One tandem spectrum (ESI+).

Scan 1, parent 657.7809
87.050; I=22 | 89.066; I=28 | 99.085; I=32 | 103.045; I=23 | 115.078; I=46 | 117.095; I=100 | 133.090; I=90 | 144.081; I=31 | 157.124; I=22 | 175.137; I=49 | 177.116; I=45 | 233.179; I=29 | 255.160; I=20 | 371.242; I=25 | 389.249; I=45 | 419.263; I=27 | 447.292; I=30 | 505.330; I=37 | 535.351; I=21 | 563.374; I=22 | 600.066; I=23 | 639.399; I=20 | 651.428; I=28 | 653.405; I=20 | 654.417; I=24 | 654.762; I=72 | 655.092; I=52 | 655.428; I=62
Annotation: No confident match or formula. Retention time: 8.9 min.

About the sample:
Source: Mus musculus
MS platform: impact
Material: feces
Extract: 50% methanol
Health: Chagas disease (infected)
Treatment: Trypanosoma cruzi infection (CL+Luc)
Method: LC-MS C18 positive ESI, maXis Impact
Infection phase: post
Time: day 90 post-infection
Latitude and longitude as deposited: 32.84 N, 117.26 W
